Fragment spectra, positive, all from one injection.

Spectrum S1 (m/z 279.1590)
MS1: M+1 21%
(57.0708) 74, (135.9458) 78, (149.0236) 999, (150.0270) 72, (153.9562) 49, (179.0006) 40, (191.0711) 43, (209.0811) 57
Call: Likely formula C16H22O4 ([M+H]+, ion C16H23O4+). Likely class: Benzene and substituted derivatives. This scan alone may not settle the call. Confidence 0.93. It comes off at 18.3 min. Collision energy 30.
Ranked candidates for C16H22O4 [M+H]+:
Dibutyl phthalate, CCCCOC(=O)c1ccccc1C(=O)OCCCC, p=30%
Diisobutyl phthalate, CC(C)COC(=O)c1ccccc1C(=O)OCC(C)C, p=8%
none of these, p=62%

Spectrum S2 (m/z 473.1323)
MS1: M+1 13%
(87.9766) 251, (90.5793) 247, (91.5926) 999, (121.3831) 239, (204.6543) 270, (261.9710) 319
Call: Best ion formula, uncertain: C21H26KN2O8+. This ion alone may not settle the call. Some main peaks are unassigned, so the spectrum may be mixed. It comes off at 18.4 min. Collision energy 30.

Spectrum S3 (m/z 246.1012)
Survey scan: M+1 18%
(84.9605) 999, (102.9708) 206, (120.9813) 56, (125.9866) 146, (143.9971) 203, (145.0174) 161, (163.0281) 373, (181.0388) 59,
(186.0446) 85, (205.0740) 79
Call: Probably not a sample metabolite as such: calcium adduct ion, CaC9H20NO4+. Confidence 0.85. It comes off at 18.3 min. Collision energy 30.

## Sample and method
Species named by the depositors: Reticulitermes speratus
Acquired on: Q Exactive
This injection: isolate: SMC_MT552; organism: Reticulitermes speratus; tissue: Soldier midgut content
